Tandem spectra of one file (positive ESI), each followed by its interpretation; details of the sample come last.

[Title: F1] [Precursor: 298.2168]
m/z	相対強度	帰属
298.2167	100	precursor
172.0759	59	C11H10NO+
159.0681	52
296.2037	14
160.0727	9
173.0820	9
162.0498	6
177.0435	6
185.0829	6
184.0761	5	C12H10NO+
Result: [M+H]+ of C20H27NO; a weak lead is CCCCCCCCC=CCc1cc(=O)c2ccccc2[nH]1 or something close to it. Likely class: Quinolines and derivatives. Confidence 0.50. Retention time: 270 s.
Ranked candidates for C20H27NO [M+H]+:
0.50 CCCCCCCCC=CCc1cc(=O)c2ccccc2[nH]1
0.06 2-[(E)-dec-1-enyl]-1-methylquinolin-4-one, CCCCCCCCC=Cc1cc(=O)c2ccccc2n1C
0.04 2-octyl-1-prop-1-enylquinolin-4-one, CC=Cn1c(CCCCCCCC)cc(=O)c2ccccc21
0.40 none of these

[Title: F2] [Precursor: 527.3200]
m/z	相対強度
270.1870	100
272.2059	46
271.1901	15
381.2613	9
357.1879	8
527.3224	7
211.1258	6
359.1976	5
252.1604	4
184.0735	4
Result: Tentative composition C26H48NaO9+. A better scan would help confirm this. Some main peaks are unassigned, so the spectrum may be mixed. Retention time: 260 s.

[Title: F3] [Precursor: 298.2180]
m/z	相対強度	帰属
298.2183	100	precursor
159.0688	45
172.0768	37	C11H10NO+
173.0821	8
296.2010	8
160.0715	6
198.0914	4	C13H12NO+
184.0759	4	C12H10NO+
186.0924	3	C12H12NO+
158.0600	2	C10H8NO+
Result: [M+H]+ of C20H27NO; a weak lead is CCCCCCCCC=CCc1cc(=O)c2ccccc2[nH]1 or something close to it. Likely class: Quinolines and derivatives. Confidence 0.52. Retention time: 280 s.
Ranked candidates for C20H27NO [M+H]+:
0.52 CCCCCCCCC=CCc1cc(=O)c2ccccc2[nH]1
0.06 2-[(E)-dec-1-enyl]-1-methylquinolin-4-one, CCCCCCCCC=Cc1cc(=O)c2ccccc2n1C
0.04 2-octyl-1-prop-1-enylquinolin-4-one, CC=Cn1c(CCCCCCCC)cc(=O)c2ccccc21
0.38 none of these

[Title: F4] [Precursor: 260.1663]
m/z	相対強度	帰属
260.1661	100	precursor
175.0637	54
186.0553	18
188.0710	13	C11H10NO2+ (loss of C5H12)
258.1508	13
147.0682	13
146.0598	7	C9H8NO+
176.0667	7
189.0791	4
187.0611	3
Result: Ion C16H22NO2+, likely [M+H]+ of C16H21NO2; structure open. Confidence 0.78. Retention time: 261 s.
Ranked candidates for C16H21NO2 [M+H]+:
0.39 2-heptyl-3-hydroxy-4(1H)-Quinolone, CCCCCCCc1nc2ccccc2c(O)c1O
0.61 none of these

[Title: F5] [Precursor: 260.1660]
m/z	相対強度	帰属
260.1654	100	precursor
175.0633	54
186.0556	21
147.0681	12
258.1486	12
188.0714	11	C11H10NO2+ (loss of C5H12)
176.0669	8
146.0613	6	C9H8NO+
189.0780	3
187.0580	3
Result: Ion C16H22NO2+, likely [M+H]+ of C16H21NO2; structure open. Confidence 0.78. Retention time: 263 s.
Ranked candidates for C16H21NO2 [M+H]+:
0.39 2-heptyl-3-hydroxy-4(1H)-Quinolone, CCCCCCCc1nc2ccccc2c(O)c1O
0.61 none of these

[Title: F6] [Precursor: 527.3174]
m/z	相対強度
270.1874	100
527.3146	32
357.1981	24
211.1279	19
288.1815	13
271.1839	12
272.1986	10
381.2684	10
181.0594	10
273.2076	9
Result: Tentative composition C26H48NaO9+. A better scan would help confirm this. Some main peaks are unassigned, so the spectrum may be mixed. Retention time: 268 s.

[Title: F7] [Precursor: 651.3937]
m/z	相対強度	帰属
153.1275	100	C10H17O+
171.1384	98	C10H19O2+
135.1170	24	C10H15+
154.1260	13
172.1404	11
239.0975	10
275.1107	9	C12H19O7+
153.0574	9
171.0655	8	C8H11O4+
111.1102	7
Result: [M+H]+ of C32H58O13; a weak lead is Rha-Rha-C10-C10, CCCCCCCC(CC(=O)O)OC(=O)CC(CCCCCCC)OC1OC(C)C(O)C(O)C1OC1OC(C)C(O)C(O)C1O or something close to it. Likely class: Fatty Acyls. Confidence 0.59. Retention time: 287 s.
Ranked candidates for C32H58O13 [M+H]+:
0.59 Rha-Rha-C10-C10, CCCCCCCC(CC(=O)O)OC(=O)CC(CCCCCCC)OC1OC(C)C(O)C(O)C1OC1OC(C)C(O)C(O)C1O
0.12 CCCCCCCC(CC(=O)O)OC(=O)CC(CCCCCCC)OC1OC(C)C(O)C(OC2OC(C)C(O)C(O)C2O)C1O
0.29 none of these

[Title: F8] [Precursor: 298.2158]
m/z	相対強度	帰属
298.2173	100	precursor
159.0691	61
172.0737	50	C11H10NO+
296.1981	16
160.0717	13
198.0895	11	C13H12NO+
158.0589	11	C10H8NO+
199.1039	8
173.0801	8
184.0775	8	C12H10NO+
Result: [M+H]+ of C20H27NO; a weak lead is CCCCCCCCC=CCc1cc(=O)c2ccccc2[nH]1 or something close to it. Likely class: Quinolines and derivatives. Confidence 0.64. Retention time: 257 s.
Ranked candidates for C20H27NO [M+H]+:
0.50 CCCCCCCCC=CCc1cc(=O)c2ccccc2[nH]1
0.06 2-[(E)-dec-1-enyl]-1-methylquinolin-4-one, CCCCCCCCC=Cc1cc(=O)c2ccccc2n1C
0.04 2-octyl-1-prop-1-enylquinolin-4-one, CC=Cn1c(CCCCCCCC)cc(=O)c2ccccc21
0.40 none of these

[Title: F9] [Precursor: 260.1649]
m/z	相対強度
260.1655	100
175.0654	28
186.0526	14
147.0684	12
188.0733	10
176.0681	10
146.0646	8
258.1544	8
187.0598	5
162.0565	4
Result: Ion C16H22NO2+, likely [M+H]+ of C16H21NO2; structure open. Retention time: 284 s.

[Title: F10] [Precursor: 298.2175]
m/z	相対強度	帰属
298.2182	100	precursor
159.0694	46
172.0767	39	C11H10NO+
296.2009	11
173.0823	9
160.0733	6
186.0915	5	C12H12NO+
198.0921	5	C13H12NO+
158.0614	3	C10H8NO+
184.0755	3	C12H10NO+
Result: [M+H]+ of C20H27NO; a weak lead is CCCCCCCCC=CCc1cc(=O)c2ccccc2[nH]1 or something close to it. Likely class: Quinolines and derivatives. Confidence 0.52. Retention time: 278 s.
Ranked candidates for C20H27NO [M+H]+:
0.52 CCCCCCCCC=CCc1cc(=O)c2ccccc2[nH]1
0.06 2-[(E)-dec-1-enyl]-1-methylquinolin-4-one, CCCCCCCCC=Cc1cc(=O)c2ccccc2n1C
0.04 2-octyl-1-prop-1-enylquinolin-4-one, CC=Cn1c(CCCCCCCC)cc(=O)c2ccccc21
0.38 none of these

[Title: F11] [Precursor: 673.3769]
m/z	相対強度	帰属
673.3777	100	precursor
315.1030	62
381.2664	49	C22H37O5+
527.3157	29	C26H48NaO9+
503.2417	19	C22H40NaO11+
314.2157	11
382.2616	11
211.1279	9	C10H20NaO3+
335.0967	9
169.0448	8
Result: [M+Na]+ of C32H58O13; a weak lead is Rha-Rha-C10-C10, CCCCCCCC(CC(=O)O)OC(=O)CC(CCCCCCC)OC1OC(C)C(O)C(O)C1OC1OC(C)C(O)C(O)C1O or something close to it. Likely class: Fatty Acyls. Confidence 0.61. Retention time: 284 s.
Ranked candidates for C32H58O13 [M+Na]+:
0.61 Rha-Rha-C10-C10, CCCCCCCC(CC(=O)O)OC(=O)CC(CCCCCCC)OC1OC(C)C(O)C(O)C1OC1OC(C)C(O)C(O)C1O
0.06 CCCCCCCC(CC(=O)O)OC(=O)CC(CCCCCCC)OC1OC(C)C(O)C(OC2OC(C)C(O)C(O)C2O)C1O
0.05 CCCCCCCC(CC(=O)O)OC(=O)CC(CCCCCCC)OC1(OC2OC(C)C(O)C(O)C2O)COC(C)C(O)C1O
0.04 CCCCCC(C)C(CC(=O)O)OC(=O)CC(OC1OC(C)C(O)C(O)C1OC1OC(C)C(O)C(O)C1O)C(C)CCCCC
0.24 none of these

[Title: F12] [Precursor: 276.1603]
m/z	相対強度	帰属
175.0631	100
274.1816	91
276.1630	29
159.0678	26
188.0716	16	C11H10NO2+ (loss of C5H12O)
147.0672	15
186.0871	14
176.0631	12
146.0636	11
172.0765	10	C11H10NO+
Result: Ion C16H22NO3+, likely [M+H]+ of C16H21NO3; structure open. Likely class: Quinolines and derivatives. Confidence 0.88. Retention time: 249 s.
Ranked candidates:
0.14 2-heptyl-1,3-dihydroxyquinolin-4-one, CCCCCCCc1c(O)c(=O)c2ccccc2n1O as [M+H]+
0.11 1-hydroxy-2-(7-hydroxyheptyl)quinolin-1-ium-4-ol, OCCCCCCCc1cc(O)c2ccccc2[n+]1O as [M+H]+
0.11 3-hydroxy-2-(7-hydroxyheptyl)-1H-quinolin-4-one, OCCCCCCCc1nc2ccccc2c(O)c1O as [M+H]+ (in silico)
0.64 none of these

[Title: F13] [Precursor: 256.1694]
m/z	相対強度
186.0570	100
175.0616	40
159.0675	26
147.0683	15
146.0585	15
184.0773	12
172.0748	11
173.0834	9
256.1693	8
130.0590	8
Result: Reads as calcium adduct ion (CaC13H28O2+). May be an in-source fragment. Confidence 0.89. Retention time: 249 s.

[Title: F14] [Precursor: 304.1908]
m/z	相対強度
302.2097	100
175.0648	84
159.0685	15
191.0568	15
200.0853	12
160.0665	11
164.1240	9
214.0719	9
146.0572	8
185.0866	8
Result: Ion formula C18H26NO3+; adduct and structure open. Likely class: Quinolines and derivatives. A better scan would help confirm this. Confidence 0.97. Retention time: 285 s.

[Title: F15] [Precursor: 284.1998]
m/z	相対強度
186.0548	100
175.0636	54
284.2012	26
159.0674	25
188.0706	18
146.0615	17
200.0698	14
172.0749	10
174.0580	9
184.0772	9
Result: Reads as calcium adduct ion (CaC13H30N3O+). Confidence 0.91. Retention time: 286 s.

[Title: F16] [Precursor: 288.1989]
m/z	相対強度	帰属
288.1984	100	precursor
159.0692	34
175.0637	21
186.0872	9
162.0562	8	C9H8NO2+
172.0762	8	C11H10NO+
286.1846	7
188.0715	5	C11H10NO2+
176.0686	3
160.0722	3
Result: Tentative composition C18H26NO2+. A better scan would help confirm this. Confidence 0.65. Retention time: 282 s.

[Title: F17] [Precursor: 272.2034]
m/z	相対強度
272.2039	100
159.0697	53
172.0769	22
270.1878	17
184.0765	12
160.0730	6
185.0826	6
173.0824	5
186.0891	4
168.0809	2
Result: Ion formula C18H26NO+; adduct and structure open. Retention time: 278 s.

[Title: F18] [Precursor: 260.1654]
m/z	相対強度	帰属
260.1643	100	precursor
175.0628	50
147.0682	15
186.0573	12
146.0602	7	C9H8NO+
188.0706	7	C11H10NO2+ (loss of C5H12)
258.1529	5
187.0547	5
189.0791	4
176.0677	4
Result: [M+H]+ of C16H21NO2; best candidate, uncertain: 2-heptyl-3-hydroxy-4(1H)-Quinolone, CCCCCCCc1nc2ccccc2c(O)c1O. Confidence 0.53. Retention time: 269 s.
Ranked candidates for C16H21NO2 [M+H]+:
0.53 2-heptyl-3-hydroxy-4(1H)-Quinolone, CCCCCCCc1nc2ccccc2c(O)c1O
0.47 none of these

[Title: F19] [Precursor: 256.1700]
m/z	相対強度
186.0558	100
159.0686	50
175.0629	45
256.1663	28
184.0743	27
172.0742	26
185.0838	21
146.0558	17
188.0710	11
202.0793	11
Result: Tentative composition C17H22NO+. A better scan would help confirm this. Some main peaks are unassigned, so the spectrum may be mixed. Retention time: 257 s.

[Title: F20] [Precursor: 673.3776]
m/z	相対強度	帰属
673.3776	100	precursor
315.1044	50
381.2627	45
503.2490	29
527.3174	22	C26H48NaO9+
211.1329	18	C12H19O3+
382.2635	13
333.1242	9
671.3630	5
316.1128	5
Result: [M+Na]+ of C32H58O13; a weak lead is Rha-Rha-C10-C10, CCCCCCCC(CC(=O)O)OC(=O)CC(CCCCCCC)OC1OC(C)C(O)C(O)C1OC1OC(C)C(O)C(O)C1O or something close to it. Likely class: Fatty Acyls. Confidence 0.63. Retention time: 286 s.
Ranked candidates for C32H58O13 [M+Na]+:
0.63 Rha-Rha-C10-C10, CCCCCCCC(CC(=O)O)OC(=O)CC(CCCCCCC)OC1OC(C)C(O)C(O)C1OC1OC(C)C(O)C(O)C1O
0.06 CCCCCCCC(CC(=O)O)OC(=O)CC(CCCCCCC)OC1OC(C)C(O)C(OC2OC(C)C(O)C(O)C2O)C1O
0.05 CCCCCCCC(CC(=O)O)OC(=O)CC(CCCCCCC)OC1(OC2OC(C)C(O)C(O)C2O)COC(C)C(O)C1O
0.04 CCCCCC(C)C(CC(=O)O)OC(=O)CC(OC1OC(C)C(O)C(O)C1OC1OC(C)C(O)C(O)C1O)C(C)CCCCC
0.22 none of these

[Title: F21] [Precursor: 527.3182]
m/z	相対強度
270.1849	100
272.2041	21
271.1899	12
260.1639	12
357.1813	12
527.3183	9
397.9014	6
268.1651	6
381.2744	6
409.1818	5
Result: [M+Na]+ of C26H48O9; a weak lead is Rha-C10-C10, CCCCCCCC(CC(=O)O)OC(=O)CC(CCCCCCC)OC1OC(C)C(O)C(O)C1O or something close to it. Confidence 0.56. Retention time: 255 s.
Ranked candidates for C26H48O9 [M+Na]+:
0.56 Rha-C10-C10, CCCCCCCC(CC(=O)O)OC(=O)CC(CCCCCCC)OC1OC(C)C(O)C(O)C1O
0.44 none of these

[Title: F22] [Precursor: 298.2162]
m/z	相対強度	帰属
298.2175	100	precursor
159.0687	37
172.0768	25	C11H10NO+
173.0824	14
296.1980	9
158.0570	8
210.0907	7
184.0784	6
188.0780	6
198.0916	5	C13H12NO+
Result: [M+H]+ of C20H27NO; a weak lead is CCCCCCCCC=CCc1cc(=O)c2ccccc2[nH]1 or something close to it. Likely class: Quinolines and derivatives. Confidence 0.64. Retention time: 265 s.
Ranked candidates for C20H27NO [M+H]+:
0.50 CCCCCCCCC=CCc1cc(=O)c2ccccc2[nH]1
0.06 2-[(E)-dec-1-enyl]-1-methylquinolin-4-one, CCCCCCCCC=Cc1cc(=O)c2ccccc2n1C
0.04 2-octyl-1-prop-1-enylquinolin-4-one, CC=Cn1c(CCCCCCCC)cc(=O)c2ccccc21
0.40 none of these

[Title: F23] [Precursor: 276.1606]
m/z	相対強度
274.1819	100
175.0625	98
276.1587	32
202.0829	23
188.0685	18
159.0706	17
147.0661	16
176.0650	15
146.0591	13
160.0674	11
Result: Tentative composition C16H22NO3+. A better scan would help confirm this. Retention time: 247 s.

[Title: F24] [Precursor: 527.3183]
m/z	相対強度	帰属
527.3172	100	precursor
381.2591	41	C20H38NaO5+
357.1912	36
211.1317	35
358.1951	18
263.1169	13
382.2619	11
184.9910	8	C3H5O9+
359.1971	8
229.1471	8
Result: Likely Rha-C10-C10, CCCCCCCC(CC(=O)O)OC(=O)CC(CCCCCCC)OC1OC(C)C(O)C(O)C1O or a close isomer (C26H48O9, [M+Na]+). Likely class: Fatty Acyls. Confidence 0.77. Retention time: 282 s.
Ranked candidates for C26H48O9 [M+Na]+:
0.77 Rha-C10-C10, CCCCCCCC(CC(=O)O)OC(=O)CC(CCCCCCC)OC1OC(C)C(O)C(O)C1O
0.23 none of these

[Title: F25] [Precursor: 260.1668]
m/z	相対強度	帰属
260.1673	100
175.0637	43
186.0565	12
147.0680	9
188.0719	8	C11H10NO2+ (loss of C5H12)
176.0682	5
146.0609	5	C9H8NO+
258.1614	4
159.0685	4
187.0605	2
Result: [M+H]+ of C16H21NO2; best candidate, uncertain: 2-heptyl-3-hydroxy-4(1H)-Quinolone, CCCCCCCc1nc2ccccc2c(O)c1O. Confidence 0.53. Retention time: 259 s.
Ranked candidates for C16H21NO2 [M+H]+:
0.53 2-heptyl-3-hydroxy-4(1H)-Quinolone, CCCCCCCc1nc2ccccc2c(O)c1O
0.47 none of these

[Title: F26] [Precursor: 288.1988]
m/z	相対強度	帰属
288.1988	100	precursor
159.0694	34
175.0637	20
172.0765	9	C11H10NO+
286.1845	9
162.0560	9	C9H8NO2+
188.0714	5	C11H10NO2+
186.0835	4
176.0677	3
147.0678	3
Result: Tentative composition C18H26NO2+. A better scan would help confirm this. Confidence 0.67. Retention time: 284 s.

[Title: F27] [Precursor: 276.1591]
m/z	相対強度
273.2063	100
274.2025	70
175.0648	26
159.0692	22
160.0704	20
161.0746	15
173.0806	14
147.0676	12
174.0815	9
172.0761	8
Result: Tentative composition C16H22NO3+. Some main peaks are unassigned, so the spectrum may be mixed. Retention time: 276 s.

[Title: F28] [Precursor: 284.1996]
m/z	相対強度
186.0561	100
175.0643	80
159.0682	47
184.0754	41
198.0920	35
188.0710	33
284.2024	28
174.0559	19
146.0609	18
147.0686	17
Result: Reads as calcium adduct ion (CaC13H30N3O+). Confidence 0.91. Retention time: 280 s.

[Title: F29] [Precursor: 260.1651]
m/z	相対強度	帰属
260.1655	100	precursor
175.0642	69
147.0674	14
186.0583	10
188.0700	9	C11H10NO2+ (loss of C5H12)
258.1524	9
159.0679	8
146.0596	5	C9H8NO+
174.0606	4
130.0664	3	C9H8N+
Result: [M+H]+ of C16H21NO2; best candidate, uncertain: 2-heptyl-3-hydroxy-4(1H)-Quinolone, CCCCCCCc1nc2ccccc2c(O)c1O. Confidence 0.51. Retention time: 280 s.
Ranked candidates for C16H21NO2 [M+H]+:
0.51 2-heptyl-3-hydroxy-4(1H)-Quinolone, CCCCCCCc1nc2ccccc2c(O)c1O
0.49 none of these

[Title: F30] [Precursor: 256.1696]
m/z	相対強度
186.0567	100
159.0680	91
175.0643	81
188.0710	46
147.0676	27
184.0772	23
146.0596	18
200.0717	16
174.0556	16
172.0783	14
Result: Ion formula C17H22NO+; adduct and structure open. May be an in-source fragment. Some main peaks are unassigned, so the spectrum may be mixed. Retention time: 247 s.

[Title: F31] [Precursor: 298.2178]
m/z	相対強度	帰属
298.2183	100	precursor
159.0685	64
172.0773	39	C11H10NO+
296.2002	22
173.0816	13
184.0766	9	C12H10NO+
160.0745	8
210.0917	7
198.0926	5	C13H12NO+
186.0901	3	C12H12NO+
Result: [M+H]+ of C20H27NO; a weak lead is CCCCCCCCC=CCc1cc(=O)c2ccccc2[nH]1 or something close to it. Likely class: Quinolines and derivatives. Confidence 0.51. Retention time: 286 s.
Ranked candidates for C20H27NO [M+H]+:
0.51 CCCCCCCCC=CCc1cc(=O)c2ccccc2[nH]1
0.06 2-[(E)-dec-1-enyl]-1-methylquinolin-4-one, CCCCCCCCC=Cc1cc(=O)c2ccccc2n1C
0.04 2-octyl-1-prop-1-enylquinolin-4-one, CC=Cn1c(CCCCCCCC)cc(=O)c2ccccc21
0.39 none of these

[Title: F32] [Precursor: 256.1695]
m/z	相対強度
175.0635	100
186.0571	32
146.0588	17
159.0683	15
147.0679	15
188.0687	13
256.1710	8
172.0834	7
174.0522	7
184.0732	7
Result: Tentative composition C17H22NO+. A better scan would help confirm this. Some main peaks are unassigned, so the spectrum may be mixed. Retention time: 251 s.

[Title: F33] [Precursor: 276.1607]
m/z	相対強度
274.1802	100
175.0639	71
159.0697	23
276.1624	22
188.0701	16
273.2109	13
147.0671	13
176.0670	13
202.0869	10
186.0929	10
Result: Ion formula C16H22NO3+; adduct and structure open. A better scan would help confirm this. Retention time: 251 s.

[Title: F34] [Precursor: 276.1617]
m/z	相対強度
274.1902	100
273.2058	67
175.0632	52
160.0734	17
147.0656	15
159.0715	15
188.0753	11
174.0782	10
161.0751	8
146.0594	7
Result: Tentative composition C16H22NO3+. A better scan would help confirm this. Some main peaks are unassigned, so the spectrum may be mixed. Retention time: 274 s.

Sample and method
Source: Pseudomonas aeruginosa
MS platform: microTOF LC
Strain: PA14
Extract: ethyl acetate/methanol
Genotype: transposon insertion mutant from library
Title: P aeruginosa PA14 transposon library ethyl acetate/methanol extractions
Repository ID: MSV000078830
